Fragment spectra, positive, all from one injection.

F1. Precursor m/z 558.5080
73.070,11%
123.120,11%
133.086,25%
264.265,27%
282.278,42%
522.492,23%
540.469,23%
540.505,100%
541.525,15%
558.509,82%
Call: A weak lead: Cer 33:0;O4, C33H67NO5, [M+H]+. Elutes at 634 s.
Peak formulas, by exact mass: m/z 282.278 C18H36NO+; m/z 522.492 C33H64NO3+; m/z 540.505 C33H66NO4+; m/z 558.509 precursor

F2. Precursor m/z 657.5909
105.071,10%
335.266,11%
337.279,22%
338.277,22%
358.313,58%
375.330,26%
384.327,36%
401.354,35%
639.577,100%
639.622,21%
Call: Small ions: 105.071 C8H9+. Elutes at 634 s.

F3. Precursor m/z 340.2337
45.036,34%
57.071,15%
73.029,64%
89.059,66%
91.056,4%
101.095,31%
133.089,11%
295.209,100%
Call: Ion C15H34NO7+, likely [M+NH4]+ of C15H30O7; structure open. Elutes at 635 s.

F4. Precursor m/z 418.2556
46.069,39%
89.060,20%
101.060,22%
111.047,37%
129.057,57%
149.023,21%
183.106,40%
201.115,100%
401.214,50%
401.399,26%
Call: Ranked ion formulas (unconfirmed): C19H36N3O7+ (score 0.43, explains 64%). Small ions: 89.060 C4H9O2+. Commonly read as 89.060 (polyethylene glycol unit), though other structures fit. Elutes at 635 s.

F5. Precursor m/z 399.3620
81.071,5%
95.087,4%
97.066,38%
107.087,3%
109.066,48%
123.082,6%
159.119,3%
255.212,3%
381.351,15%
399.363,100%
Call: [M+H]+ of C28H46O; best candidate, uncertain: campest-4-en-3-one, CC(C)C(C)CCC(C)C1CCC2C3CCC4=CC(=O)CCC4(C)C3CCC12C. Elutes at 636 s.
Structure candidates for C28H46O [M+H]+, most likely first: campest-4-en-3-one, CC(C)C(C)CCC(C)C1CCC2C3CCC4=CC(=O)CCC4(C)C3CCC12C (69%); CCC(C)CCCC(C)C1CCC2C3CCC4=CC(=O)CCC4(C)C3CCC12C (3%); not listed (28%)
Peak formulas, by exact mass: m/z 81.071 C6H9+; m/z 95.087 C7H11+; m/z 97.066 C6H9O+; m/z 107.087 C8H11+; m/z 109.066 C7H9O+; m/z 123.082 C8H11O+; m/z 159.119 C12H15+; m/z 255.212 C19H27+; m/z 381.351 C28H45+; m/z 399.363 precursor

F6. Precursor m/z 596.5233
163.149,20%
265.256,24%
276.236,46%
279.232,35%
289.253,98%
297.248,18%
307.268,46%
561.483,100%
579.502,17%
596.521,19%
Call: Ion formula probably C36H70NO5+. Elutes at 636 s.
Peak formulas, by exact mass: m/z 163.149 C12H19+; m/z 265.256 C18H33O+; m/z 279.232 C18H31O2+; m/z 289.253 C20H33O+; m/z 579.502 C36H67O5+; m/z 596.521 precursor

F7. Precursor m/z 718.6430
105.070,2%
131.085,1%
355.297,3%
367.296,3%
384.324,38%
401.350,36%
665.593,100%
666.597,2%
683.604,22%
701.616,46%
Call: Ion C44H84N3O4+, likely [M+NH4]+ of C44H80N2O4; structure open. Elutes at 636 s.
Structure candidates for C44H80N2O4 [M+NH4]+, most likely first: CCCCCCC(O)CCCCCCCCCCC(=O)NCc1cccc(CNC(=O)CCCCCCCCCCC(O)CCCCCC)c1 (30%); CCCCCCC(O)CCCCCCCCCCC(=O)NCc1ccc(CNC(=O)CCCCCCCCCCC(O)CCCCCC)cc1 (8%); not listed (62%)
Peak formulas, by exact mass: m/z 384.324 C21H42N3O3+; m/z 683.604 C44H79N2O3+; m/z 701.616 C44H81N2O4+

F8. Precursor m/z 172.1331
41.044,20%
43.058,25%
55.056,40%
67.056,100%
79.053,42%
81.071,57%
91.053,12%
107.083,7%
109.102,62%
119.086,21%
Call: Composition C9H18NO2+; not identified further. This scan alone may not settle the call. Some main peaks are unassigned, so the spectrum may be mixed. Elutes at 637 s.

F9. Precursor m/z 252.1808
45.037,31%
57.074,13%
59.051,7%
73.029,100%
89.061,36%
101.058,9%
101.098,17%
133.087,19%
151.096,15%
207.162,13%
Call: [M+NH4]+ of C11H22O5; best candidate, uncertain: 2-[2-(2-butoxyethoxy)ethoxy]ethyl formate, CCCCOCCOCCOCCOC=O. Elutes at 637 s.
Structure candidates for C11H22O5 [M+NH4]+, most likely first: 2-[2-(2-butoxyethoxy)ethoxy]ethyl formate, CCCCOCCOCCOCCOC=O (53%); not listed (47%)
Peak formulas, by exact mass: m/z 73.029 C3H5O2+; m/z 89.061 C4H9O2+; m/z 101.098 C6H13O+; m/z 133.087 C6H13O3+; m/z 151.096 C6H15O4+; m/z 207.162 C10H23O4+

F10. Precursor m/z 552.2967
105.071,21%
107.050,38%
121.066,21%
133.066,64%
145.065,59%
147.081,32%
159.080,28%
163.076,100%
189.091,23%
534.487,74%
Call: Ion C32H42NO7+, likely [M+NH4]+ of C32H38O7; structure open. Elutes at 637 s.
Peak formulas, by exact mass: m/z 105.071 C8H9+; m/z 107.050 C7H7O+; m/z 121.066 C8H9O+; m/z 133.066 C9H9O+; m/z 145.065 C10H9O+; m/z 147.081 C10H11O+; m/z 159.080 C11H11O+; m/z 163.076 C10H11O2+; m/z 189.091 C12H13O2+

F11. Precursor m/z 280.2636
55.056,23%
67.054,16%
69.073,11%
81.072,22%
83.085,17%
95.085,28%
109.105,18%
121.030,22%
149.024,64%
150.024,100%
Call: Ion formula probably C18H34NO+. Possibly formed in the source. Some main peaks are unassigned, so the spectrum may be mixed. Elutes at 638 s.

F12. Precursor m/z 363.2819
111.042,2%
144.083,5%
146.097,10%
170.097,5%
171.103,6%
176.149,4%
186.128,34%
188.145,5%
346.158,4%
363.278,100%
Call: [M+H]+ of C25H34N2; best candidate, uncertain: Bis(2,6-diisopropylphenyl)carbodiimide, CC(C)c1cccc(C(C)C)c1N=C=Nc1c(C(C)C)cccc1C(C)C. Elutes at 638 s.
Structure candidates for C25H34N2 [M+H]+, most likely first: Bis(2,6-diisopropylphenyl)carbodiimide, CC(C)c1cccc(C(C)C)c1N=C=Nc1c(C(C)C)cccc1C(C)C (56%); N,N'-bis[2,3-di(propan-2-yl)phenyl]methanediimine, CC(C)c1cccc(N=C=Nc2cccc(C(C)C)c2C(C)C)c1C(C)C (4%); CC(C)c1ccc(N=C=Nc2c(C(C)C)cccc2C(C)C)c(C(C)C)c1 (4%); not listed (36%)
Peak formulas, by exact mass: m/z 146.097 C10H12N+; m/z 170.097 C12H12N+; m/z 186.128 C13H16N+; m/z 188.145 C13H18N+; m/z 363.278 precursor

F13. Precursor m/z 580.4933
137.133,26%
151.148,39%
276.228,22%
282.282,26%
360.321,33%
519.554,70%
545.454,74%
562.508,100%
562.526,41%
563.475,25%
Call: Ion formula probably C33H67NNaO5+. Another ion of the same compound would help confirm this. Elutes at 638 s.

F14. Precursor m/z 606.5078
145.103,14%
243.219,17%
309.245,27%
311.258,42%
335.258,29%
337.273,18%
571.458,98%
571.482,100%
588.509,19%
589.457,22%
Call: Composition C37H68NO5+; not identified further. Elutes at 638 s.

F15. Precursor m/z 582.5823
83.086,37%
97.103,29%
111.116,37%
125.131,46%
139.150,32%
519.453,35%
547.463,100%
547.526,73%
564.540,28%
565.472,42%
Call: Small ions: 111.116 C8H15+, 97.103 C7H13+, 83.086 C6H11+. Elutes at 638 s.

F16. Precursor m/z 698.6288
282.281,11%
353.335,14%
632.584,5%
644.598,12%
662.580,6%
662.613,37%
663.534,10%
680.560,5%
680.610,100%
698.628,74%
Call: Ion formula probably C42H84NO6+. This scan alone may not settle the call. Elutes at 639 s.

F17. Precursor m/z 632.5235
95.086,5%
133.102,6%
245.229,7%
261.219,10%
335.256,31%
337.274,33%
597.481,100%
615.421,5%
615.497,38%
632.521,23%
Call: Composition C39H70NO5+; not identified further. Elutes at 639 s.
Peak formulas, by exact mass: m/z 95.086 C7H11+; m/z 133.102 C10H13+; m/z 245.229 C18H29+; m/z 335.256 C21H35O3+; m/z 337.274 C21H37O3+; m/z 615.497 C39H67O5+; m/z 632.521 precursor

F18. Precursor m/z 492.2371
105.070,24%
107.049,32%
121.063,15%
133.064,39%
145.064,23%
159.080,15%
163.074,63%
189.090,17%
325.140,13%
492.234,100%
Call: Composition C29H34NO6+; not identified further. Elutes at 640 s.
Peak formulas, by exact mass: m/z 105.070 C8H9+; m/z 107.049 C7H7O+; m/z 133.064 C9H9O+; m/z 145.064 C10H9O+; m/z 159.080 C11H11O+; m/z 189.090 C12H13O2+; m/z 492.234 precursor

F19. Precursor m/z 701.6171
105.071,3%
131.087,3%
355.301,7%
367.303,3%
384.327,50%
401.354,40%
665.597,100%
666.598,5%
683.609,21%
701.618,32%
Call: Tentatively CCCCCCC(O)CCCCCCCCCCC(=O)NCc1cccc(CNC(=O)CCCCCCCCCCC(O)CCCCCC)c1 or a related isomer (C44H80N2O4, [M+H]+). Class: Fatty Acyls. Elutes at 640 s.
Structure candidates for C44H80N2O4 [M+H]+, most likely first: CCCCCCC(O)CCCCCCCCCCC(=O)NCc1cccc(CNC(=O)CCCCCCCCCCC(O)CCCCCC)c1 (55%); CCCCCCC(O)CCCCCCCCCCC(=O)NCc1ccc(CNC(=O)CCCCCCCCCCC(O)CCCCCC)cc1 (5%); not listed (40%)
Peak formulas, by exact mass: m/z 355.301 C25H39O+; m/z 384.327 C26H42NO+; m/z 401.354 C26H45N2O+; m/z 665.597 C44H77N2O2+; m/z 683.609 C44H79N2O3+; m/z 701.618 precursor

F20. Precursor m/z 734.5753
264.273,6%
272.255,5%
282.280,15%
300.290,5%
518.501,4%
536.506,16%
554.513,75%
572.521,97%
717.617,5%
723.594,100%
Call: Ion formula probably C40H80NO10+. Elutes at 640 s.
Peak formulas, by exact mass: m/z 282.280 C18H36NO+; m/z 300.290 C18H38NO2+; m/z 536.506 C34H66NO3+; m/z 554.513 C34H68NO4+

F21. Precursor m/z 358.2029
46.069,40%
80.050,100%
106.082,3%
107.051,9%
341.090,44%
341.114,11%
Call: Ion formula probably C21H28NO4+. Elutes at 641 s.
Structure candidates for C21H27NO4 [M+H]+, most likely first: CCCC(CC(=O)CC(=O)CCc1ccc(O)c(OC)c1)c1cc[nH]c1 (11%); not listed (89%)
Peak formulas, by exact mass: m/z 80.050 C5H6N+

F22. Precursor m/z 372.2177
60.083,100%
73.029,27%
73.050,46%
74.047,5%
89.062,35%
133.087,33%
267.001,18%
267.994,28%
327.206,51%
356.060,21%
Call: Composition C22H30NO4+; not identified further. Another ion of the same compound would help confirm this. Some main peaks are unassigned, so the spectrum may be mixed. Elutes at 642 s.

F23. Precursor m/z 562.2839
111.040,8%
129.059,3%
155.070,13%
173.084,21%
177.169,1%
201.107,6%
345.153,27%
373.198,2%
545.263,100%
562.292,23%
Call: Ion formula probably C26H44NO12+. Elutes at 642 s.
Peak formulas, by exact mass: m/z 155.070 C8H11O3+; m/z 345.153 C16H25O8+; m/z 545.263 C26H41O12+; m/z 562.292 precursor

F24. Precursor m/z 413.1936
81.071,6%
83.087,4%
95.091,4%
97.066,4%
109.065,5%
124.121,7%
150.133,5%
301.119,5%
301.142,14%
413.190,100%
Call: Small ions: 83.087 C6H11+, 81.071 C6H9+. Elutes at 642 s.

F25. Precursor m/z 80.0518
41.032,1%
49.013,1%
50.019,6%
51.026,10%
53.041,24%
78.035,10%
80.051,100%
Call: Composition C5H6N+; not identified further. Elutes at 643 s.

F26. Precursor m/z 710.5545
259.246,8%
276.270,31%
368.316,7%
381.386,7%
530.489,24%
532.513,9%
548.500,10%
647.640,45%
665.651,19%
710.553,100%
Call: Composition C41H76NO8+; not identified further. Elutes at 644 s.

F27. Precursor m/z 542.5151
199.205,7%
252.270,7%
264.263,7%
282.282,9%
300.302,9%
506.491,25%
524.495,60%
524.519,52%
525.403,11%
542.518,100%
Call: Ion formula probably C33H68NO4+. This scan alone may not settle the call. Elutes at 648 s.

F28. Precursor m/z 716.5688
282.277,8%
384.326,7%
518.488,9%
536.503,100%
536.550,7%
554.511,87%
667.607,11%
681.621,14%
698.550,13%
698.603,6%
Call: Ion C40H78NO9+, likely [M+H]+ of C40H77NO9; structure open. Class: Sphingolipids. Elutes at 648 s.
Peak formulas, by exact mass: m/z 282.277 C18H36NO+; m/z 384.326 C26H42NO+; m/z 536.503 C34H66NO3+; m/z 554.511 C34H68NO4+

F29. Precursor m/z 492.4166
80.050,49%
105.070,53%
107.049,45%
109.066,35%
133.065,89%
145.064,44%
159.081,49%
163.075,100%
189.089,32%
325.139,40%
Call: Ranked ion formulas (unconfirmed): C29H54N3O3+ (score 0.09, explains 84%). Small ions: 109.066 C7H9O+, 105.070 C8H9+, 80.050 C5H6N+. Elutes at 649 s.

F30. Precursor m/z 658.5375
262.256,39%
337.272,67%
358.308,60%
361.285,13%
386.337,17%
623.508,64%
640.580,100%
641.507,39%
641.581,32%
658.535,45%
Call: Ion formula probably C41H72NO5+. This scan alone may not settle the call. Elutes at 649 s.
Peak formulas, by exact mass: m/z 262.256 C18H32N+; m/z 337.272 C21H37O3+; m/z 623.508 C41H67O4+

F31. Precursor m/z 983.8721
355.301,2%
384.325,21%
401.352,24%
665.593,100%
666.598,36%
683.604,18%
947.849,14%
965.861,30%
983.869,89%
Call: Mass differences fit H2O to 965.861, 2 H2O to 947.849. Elutes at 649 s.

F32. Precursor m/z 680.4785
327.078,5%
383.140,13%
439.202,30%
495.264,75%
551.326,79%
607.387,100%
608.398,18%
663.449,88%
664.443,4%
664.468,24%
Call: [M+NH4]+ of C42H63O4P, probably Tris(2,4-di-tert-butylphenyl)phosphate, CC(C)(C)c1ccc(OP(=O)(Oc2ccc(C(C)(C)C)cc2C(C)(C)C)Oc2ccc(C(C)(C)C)cc2C(C)(C)C)c(C(C)(C)C)c1. Class: Organic phosphoric acids and derivatives. Elutes at 652 s.
Structure candidates for C42H63O4P [M+NH4]+, most likely first: Tris(2,4-di-tert-butylphenyl)phosphate, CC(C)(C)c1ccc(OP(=O)(Oc2ccc(C(C)(C)C)cc2C(C)(C)C)Oc2ccc(C(C)(C)C)cc2C(C)(C)C)c(C(C)(C)C)c1 (71%); tris(3,5-ditert-butylphenyl) phosphate, CC(C)(C)c1cc(OP(=O)(Oc2cc(C(C)(C)C)cc(C(C)(C)C)c2)Oc2cc(C(C)(C)C)cc(C(C)(C)C)c2)cc(C(C)(C)C)c1 (4%); not listed (25%)
Peak formulas, by exact mass: m/z 327.078 C18H16O4P+; m/z 383.140 C22H24O4P+; m/z 439.202 C26H32O4P+; m/z 495.264 C30H40O4P+; m/z 551.326 C34H48O4P+; m/z 607.387 C38H56O4P+

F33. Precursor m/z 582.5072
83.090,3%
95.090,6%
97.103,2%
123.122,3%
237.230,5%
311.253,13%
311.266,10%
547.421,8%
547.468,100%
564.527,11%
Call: Composition C35H68NO5+; not identified further. This scan alone may not settle the call. Elutes at 652 s.

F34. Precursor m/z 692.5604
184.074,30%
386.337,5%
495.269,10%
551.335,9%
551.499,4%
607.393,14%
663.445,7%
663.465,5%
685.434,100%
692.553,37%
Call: Ion formula probably C38H79NO7P+. Some main peaks are unassigned, so the spectrum may be mixed. Elutes at 654 s.

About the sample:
Source given for the study: unidentified soil organisms
MS platform: TripleTOF 5600
Study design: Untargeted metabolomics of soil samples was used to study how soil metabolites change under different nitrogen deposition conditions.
Method: positive mode, TripleTOF 5600
Material: soil
Title: Nitrogen deposition soil samples
MassIVE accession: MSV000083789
